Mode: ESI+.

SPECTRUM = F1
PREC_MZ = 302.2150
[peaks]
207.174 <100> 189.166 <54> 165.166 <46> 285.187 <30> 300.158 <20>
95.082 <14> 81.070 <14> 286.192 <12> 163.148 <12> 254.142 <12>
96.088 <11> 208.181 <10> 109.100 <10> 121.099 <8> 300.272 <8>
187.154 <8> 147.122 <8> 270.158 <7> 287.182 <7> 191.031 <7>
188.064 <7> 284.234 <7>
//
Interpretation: Best ion formula, uncertain: C16H32NO2S+. Elutes at 222 s.
Fragment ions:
81.070 C6H9+
109.100 C8H13+
163.148 C12H19+
189.166 C11H25S+
207.174 C14H23O+ (loss of C2H9NOS)
285.187 C16H29O2S+ (loss of NH3)

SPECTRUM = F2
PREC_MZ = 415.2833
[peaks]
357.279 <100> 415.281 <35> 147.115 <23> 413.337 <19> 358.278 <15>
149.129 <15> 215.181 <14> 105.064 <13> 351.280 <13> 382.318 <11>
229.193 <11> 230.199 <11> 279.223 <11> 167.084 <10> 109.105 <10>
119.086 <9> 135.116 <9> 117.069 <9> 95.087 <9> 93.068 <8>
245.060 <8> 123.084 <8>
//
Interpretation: [M+Na]+ of C24H40O4; a weak lead is ChenoDeoxyCholic acid, CC(CCC(=O)O)C1CCC2C3C(O)CC4CC(O)CCC4(C)C3CCC12C or something close to it. Elutes at 231 s.
Candidates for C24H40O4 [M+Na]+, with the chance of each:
Deoxycholic acid, CC(CCC(=O)O)C1CCC2C3CCC4CC(O)CCC4(C)C3CC(O)C12C 0.07
ChenoDeoxyCholic acid, CC(CCC(=O)O)C1CCC2C3C(O)CC4CC(O)CCC4(C)C3CCC12C 0.03
none of these 0.90
Fragment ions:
117.069 C9H9+
119.086 C9H11+
135.116 C10H15+
167.084 C13H11+
357.279 C24H37O2+ (loss of H3NaO2)
415.281 precursor

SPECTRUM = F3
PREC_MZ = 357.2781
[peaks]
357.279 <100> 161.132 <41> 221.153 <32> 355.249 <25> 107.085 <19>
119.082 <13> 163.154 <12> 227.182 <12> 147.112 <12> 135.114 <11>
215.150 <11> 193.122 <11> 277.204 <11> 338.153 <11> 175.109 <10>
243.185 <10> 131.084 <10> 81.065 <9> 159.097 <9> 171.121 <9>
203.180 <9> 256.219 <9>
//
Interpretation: Ion formula C24H37O2+; adduct and structure open. Elutes at 219 s.

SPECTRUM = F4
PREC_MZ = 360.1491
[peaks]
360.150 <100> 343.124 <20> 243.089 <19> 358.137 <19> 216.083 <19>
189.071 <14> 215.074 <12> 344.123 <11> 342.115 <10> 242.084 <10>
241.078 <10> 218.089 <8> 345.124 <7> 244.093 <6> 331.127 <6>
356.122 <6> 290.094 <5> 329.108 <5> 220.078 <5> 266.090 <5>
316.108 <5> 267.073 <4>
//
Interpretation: Best ion formula, uncertain: C25H18N3+. Elutes at 192 s.

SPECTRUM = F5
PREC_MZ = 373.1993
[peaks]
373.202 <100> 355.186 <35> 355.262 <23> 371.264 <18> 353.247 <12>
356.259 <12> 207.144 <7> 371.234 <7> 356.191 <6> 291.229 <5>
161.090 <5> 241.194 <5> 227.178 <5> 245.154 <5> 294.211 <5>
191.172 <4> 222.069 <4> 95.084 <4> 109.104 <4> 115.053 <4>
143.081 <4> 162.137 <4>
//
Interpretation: Neutral losses: H2O to 355.186. Elutes at 208 s.

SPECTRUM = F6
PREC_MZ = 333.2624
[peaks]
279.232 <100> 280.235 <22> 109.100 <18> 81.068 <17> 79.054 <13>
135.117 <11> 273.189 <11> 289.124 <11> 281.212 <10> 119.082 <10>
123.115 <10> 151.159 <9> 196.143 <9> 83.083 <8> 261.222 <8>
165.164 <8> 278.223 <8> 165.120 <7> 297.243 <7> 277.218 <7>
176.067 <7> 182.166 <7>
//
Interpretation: Ion C18H37O5+, likely [M+H]+ of C18H36O5; structure open. Elutes at 196 s.
Fragment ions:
79.054 C6H7+
123.115 C9H15+
135.117 C10H15+
165.164 C12H21+
261.222 C18H29O+ (loss of H8O4)
279.232 C18H31O2+ (loss of 3 H2O)
281.212 C17H29O3+ (loss of CH8O2)
297.243 C18H33O3+ (loss of 2 H2O)

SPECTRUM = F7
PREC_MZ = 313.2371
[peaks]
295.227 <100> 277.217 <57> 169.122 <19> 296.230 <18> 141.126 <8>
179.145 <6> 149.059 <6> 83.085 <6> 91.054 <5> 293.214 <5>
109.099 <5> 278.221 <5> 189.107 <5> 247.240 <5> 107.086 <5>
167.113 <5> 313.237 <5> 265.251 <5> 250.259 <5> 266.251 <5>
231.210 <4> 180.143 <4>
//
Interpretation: Ion C18H33O4+, likely [M+H]+ of C18H32O4; structure open. Elutes at 207 s.
Fragment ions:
83.085 C6H11+
91.054 C7H7+
107.086 C8H11+
141.126 C9H17O+
149.059 C9H9O2+
169.122 C10H17O2+
231.210 C17H27+ (loss of CH6O4)
295.227 C18H31O3+ (loss of H2O)
313.237 precursor

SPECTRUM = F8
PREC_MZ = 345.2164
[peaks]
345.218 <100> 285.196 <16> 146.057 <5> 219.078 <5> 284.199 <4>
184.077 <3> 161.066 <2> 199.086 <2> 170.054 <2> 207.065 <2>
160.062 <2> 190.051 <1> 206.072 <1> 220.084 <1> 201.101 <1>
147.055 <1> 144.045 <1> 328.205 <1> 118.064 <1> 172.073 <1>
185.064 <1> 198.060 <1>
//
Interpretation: Ion C20H29N2O3+, likely [M+H]+ of C20H28N2O3; structure open. A better scan would help confirm this. Elutes at 219 s.
Fragment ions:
118.064 C8H8N+
147.055 C8H7N2O+
199.086 C12H11N2O+
201.101 C12H13N2O+
284.199 C19H26NO+ (loss of CH3NO2)
285.196 C18H25N2O+ (loss of C2H4O2)
345.218 precursor

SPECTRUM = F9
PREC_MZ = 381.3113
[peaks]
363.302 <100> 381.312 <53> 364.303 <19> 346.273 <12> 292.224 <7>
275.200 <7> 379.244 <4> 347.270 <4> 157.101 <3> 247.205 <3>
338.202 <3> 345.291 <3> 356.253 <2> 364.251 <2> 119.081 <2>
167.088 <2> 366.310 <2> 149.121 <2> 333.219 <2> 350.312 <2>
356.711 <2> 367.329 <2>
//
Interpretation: Ion C22H41N2O3+, likely [M+H]+ of C22H40N2O3; structure open. Elutes at 208 s.
Fragment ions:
292.224 C18H30NO2+ (loss of C4H11NO)
346.273 C22H36NO2+ (loss of H2O + NH3)
363.302 C22H39N2O2+ (loss of H2O)
381.312 precursor

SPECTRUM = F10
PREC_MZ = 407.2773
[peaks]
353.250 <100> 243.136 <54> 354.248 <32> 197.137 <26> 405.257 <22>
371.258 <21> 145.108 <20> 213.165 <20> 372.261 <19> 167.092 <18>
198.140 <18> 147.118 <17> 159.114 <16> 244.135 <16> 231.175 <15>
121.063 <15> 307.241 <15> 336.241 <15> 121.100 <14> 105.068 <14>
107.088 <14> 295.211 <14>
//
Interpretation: Ion formula C24H39O5+; adduct and structure open. A better scan would help confirm this. Some main peaks are unassigned, so the spectrum may be mixed. Elutes at 197 s.

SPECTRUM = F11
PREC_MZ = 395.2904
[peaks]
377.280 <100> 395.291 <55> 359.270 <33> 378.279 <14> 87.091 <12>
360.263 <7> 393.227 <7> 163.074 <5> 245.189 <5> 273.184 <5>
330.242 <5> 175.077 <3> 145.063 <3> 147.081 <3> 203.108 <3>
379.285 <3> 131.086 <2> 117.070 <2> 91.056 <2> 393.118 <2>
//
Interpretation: Best ion formula, uncertain: C22H39N2O4+. A better scan would help confirm this. Elutes at 190 s.
Fragment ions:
87.091 C4H11N2+
163.074 C10H11O2+
245.189 C17H25O+
330.242 C21H32NO2+ (loss of CH7NO2)
359.270 C22H35N2O2+ (loss of 2 H2O)
377.280 C22H37N2O3+ (loss of H2O)
395.291 precursor

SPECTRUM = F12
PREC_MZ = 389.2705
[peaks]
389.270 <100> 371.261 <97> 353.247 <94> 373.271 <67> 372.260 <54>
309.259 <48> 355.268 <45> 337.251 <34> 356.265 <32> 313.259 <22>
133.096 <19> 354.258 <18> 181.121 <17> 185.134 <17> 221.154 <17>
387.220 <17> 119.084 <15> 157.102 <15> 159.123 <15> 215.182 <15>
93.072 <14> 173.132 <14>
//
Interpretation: Ion C24H37O4+, likely [M+H]+ of C24H36O4; structure open. Elutes at 209 s.

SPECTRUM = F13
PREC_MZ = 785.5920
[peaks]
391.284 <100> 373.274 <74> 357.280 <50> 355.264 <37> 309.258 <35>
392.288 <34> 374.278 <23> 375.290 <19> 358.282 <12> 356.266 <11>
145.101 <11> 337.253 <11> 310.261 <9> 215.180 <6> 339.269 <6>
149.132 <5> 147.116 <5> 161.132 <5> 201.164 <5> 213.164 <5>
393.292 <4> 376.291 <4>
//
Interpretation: Best ion formula, uncertain: C48H81O8+. Elutes at 233 s.
Fragment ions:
145.101 C11H13+
147.116 C11H15+
149.132 C11H17+
161.132 C12H17+
201.164 C15H21+
213.164 C16H21+
215.180 C16H23+
309.258 C23H33+
337.253 C24H33O+
339.269 C24H35O+
355.264 C24H35O2+
357.280 C24H37O2+
373.274 C24H37O3+
375.290 C24H39O3+
391.284 C24H39O4+

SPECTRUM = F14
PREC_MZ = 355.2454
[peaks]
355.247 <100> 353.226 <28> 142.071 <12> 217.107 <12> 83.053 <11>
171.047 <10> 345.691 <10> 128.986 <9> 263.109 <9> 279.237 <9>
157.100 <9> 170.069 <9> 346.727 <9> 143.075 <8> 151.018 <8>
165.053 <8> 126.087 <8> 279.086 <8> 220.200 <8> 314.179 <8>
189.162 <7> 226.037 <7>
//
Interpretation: Best ion formula, uncertain: C18H36NaO5+. Another ion of the same compound would help confirm this. Elutes at 195 s.

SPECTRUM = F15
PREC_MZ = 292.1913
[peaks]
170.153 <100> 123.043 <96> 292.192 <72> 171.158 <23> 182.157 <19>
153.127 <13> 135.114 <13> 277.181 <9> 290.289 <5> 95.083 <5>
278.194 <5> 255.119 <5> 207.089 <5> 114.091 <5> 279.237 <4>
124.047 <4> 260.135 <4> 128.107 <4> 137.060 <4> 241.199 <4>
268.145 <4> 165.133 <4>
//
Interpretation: Tentatively N-[(3,4-dihydroxyphenyl)methyl]-8-methylnon-6-enamide, CC(C)C=CCCCCC(=O)NCc1ccc(O)c(O)c1 (C17H25NO3, [M+H]+). Elutes at 214 s.
Candidates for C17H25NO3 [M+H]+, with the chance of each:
N-[(3,4-dihydroxyphenyl)methyl]-8-methylnon-6-enamide, CC(C)C=CCCCCC(=O)NCc1ccc(O)c(O)c1 0.55
none of these 0.45
Fragment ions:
114.091 C6H12NO+
123.043 C7H7O2+
128.107 C7H14NO+
137.060 C8H9O2+
153.127 C10H17O+
170.153 C10H20NO+
292.192 precursor

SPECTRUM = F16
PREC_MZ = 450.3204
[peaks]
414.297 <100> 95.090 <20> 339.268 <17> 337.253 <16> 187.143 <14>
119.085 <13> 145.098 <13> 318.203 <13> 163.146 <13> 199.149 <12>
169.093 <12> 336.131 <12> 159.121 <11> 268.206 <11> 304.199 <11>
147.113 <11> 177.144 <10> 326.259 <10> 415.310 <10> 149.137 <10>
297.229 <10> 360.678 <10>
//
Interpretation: Ion formula C26H44NO5+; adduct and structure open. Elutes at 220 s.
Candidates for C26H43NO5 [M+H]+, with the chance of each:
glycodeoxycholic acid, CC(CCC(=O)NCC(=O)O)C1CCC2C3CCC4CC(O)CCC4(C)C3CC(O)C12C 0.22
none of these 0.78
Fragment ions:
119.085 C9H11+
199.149 C15H19+
326.259 C23H34O+•
337.253 C24H33O+
339.268 C24H35O+
414.297 C26H40NO3+ (loss of 2 H2O)

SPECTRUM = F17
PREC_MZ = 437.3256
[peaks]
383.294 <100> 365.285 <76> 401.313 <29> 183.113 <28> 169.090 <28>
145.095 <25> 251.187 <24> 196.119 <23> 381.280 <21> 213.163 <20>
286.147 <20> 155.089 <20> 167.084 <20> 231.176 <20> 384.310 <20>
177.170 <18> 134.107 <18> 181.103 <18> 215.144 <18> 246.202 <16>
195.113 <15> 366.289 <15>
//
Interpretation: Best ion formula, uncertain: C26H45O5+. Some main peaks are unassigned, so the spectrum may be mixed. Elutes at 193 s.

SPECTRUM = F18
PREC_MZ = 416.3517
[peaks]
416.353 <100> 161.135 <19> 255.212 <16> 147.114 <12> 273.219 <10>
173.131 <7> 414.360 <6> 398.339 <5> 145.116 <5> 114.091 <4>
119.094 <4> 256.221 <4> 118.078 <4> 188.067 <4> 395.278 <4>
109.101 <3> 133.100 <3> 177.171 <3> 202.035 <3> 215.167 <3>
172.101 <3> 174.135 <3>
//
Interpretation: Ion formula C27H46NO2+; adduct and structure open. Elutes at 205 s.

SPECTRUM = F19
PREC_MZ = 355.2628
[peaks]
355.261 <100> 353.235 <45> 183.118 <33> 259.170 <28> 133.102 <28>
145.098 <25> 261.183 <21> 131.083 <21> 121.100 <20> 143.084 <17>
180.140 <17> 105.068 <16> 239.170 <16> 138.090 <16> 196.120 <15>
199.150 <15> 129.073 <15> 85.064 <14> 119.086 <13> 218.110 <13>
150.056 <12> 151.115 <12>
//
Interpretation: Best ion formula, uncertain: C24H35O2+. Elutes at 210 s.

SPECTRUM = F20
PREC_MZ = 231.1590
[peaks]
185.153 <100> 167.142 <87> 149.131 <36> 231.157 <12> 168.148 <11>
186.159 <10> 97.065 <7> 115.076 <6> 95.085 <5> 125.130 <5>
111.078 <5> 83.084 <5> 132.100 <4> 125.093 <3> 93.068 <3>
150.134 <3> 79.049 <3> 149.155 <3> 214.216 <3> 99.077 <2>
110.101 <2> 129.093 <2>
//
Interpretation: Ion C12H23O4+, likely [M+H]+ of C12H22O4; structure open. Elutes at 191 s.
Fragment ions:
83.084 C6H11+
95.085 C7H11+
97.065 C6H9O+
115.076 C6H11O2+
149.131 C11H17+ (loss of CH6O4)
167.142 C11H19O+ (loss of CH2O2 + H2O)
185.153 C11H21O2+ (loss of CH2O2)
231.157 precursor

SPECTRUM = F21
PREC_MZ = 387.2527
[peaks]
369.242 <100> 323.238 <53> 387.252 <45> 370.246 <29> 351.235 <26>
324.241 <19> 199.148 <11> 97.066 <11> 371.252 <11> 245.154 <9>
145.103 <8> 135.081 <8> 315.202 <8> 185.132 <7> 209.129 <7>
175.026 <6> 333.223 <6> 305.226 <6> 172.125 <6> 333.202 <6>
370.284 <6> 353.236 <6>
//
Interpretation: Ion C24H35O4+, likely [M+H]+ of C24H34O4; structure open. A better scan would help confirm this. Elutes at 217 s.
Candidates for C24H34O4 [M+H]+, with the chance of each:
1,7-Dioxo-5beta-chol-2-en-24-oic acid, CC(CCC(=O)O)C1CCC2C3C(=O)CC4CC=CC(=O)C4(C)C3CCC12C 0.06
7,12-Dioxochol-5-en-24-oic Acid, CC(CCC(=O)O)C1CCC2C3C(=O)C=C4CCCCC4(C)C3CC(=O)C12C 0.04
3,12-Dioxochol-4-en-24-oic Acid, CC(CCC(=O)O)C1CCC2C3CCC4=CC(=O)CCC4(C)C3CC(=O)C12C 0.04
none of these 0.86
Fragment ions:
97.066 C6H9O+
135.081 C9H11O+
185.132 C14H17+
199.148 C15H19+
245.154 C16H21O2+
305.226 C23H29+ (loss of CH6O4)
369.242 C24H33O3+ (loss of H2O)
387.252 precursor

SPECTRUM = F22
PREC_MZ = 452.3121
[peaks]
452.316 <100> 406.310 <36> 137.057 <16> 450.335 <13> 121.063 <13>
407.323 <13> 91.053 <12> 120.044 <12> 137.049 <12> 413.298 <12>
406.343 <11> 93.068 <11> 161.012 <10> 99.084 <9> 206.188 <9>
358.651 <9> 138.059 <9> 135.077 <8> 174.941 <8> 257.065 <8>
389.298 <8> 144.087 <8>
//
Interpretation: No annotation. Elutes at 189 s.

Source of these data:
Source: Homo sapiens
Instrument: maXis
Study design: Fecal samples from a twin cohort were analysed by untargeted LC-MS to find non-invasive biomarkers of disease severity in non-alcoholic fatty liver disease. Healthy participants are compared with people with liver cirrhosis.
Extract: methanol-water (1:1)
Clinical group: healthy
Method: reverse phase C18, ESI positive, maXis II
Material: feces
Project: twin study
Keywords: fecal, NAFLD, twins
Repository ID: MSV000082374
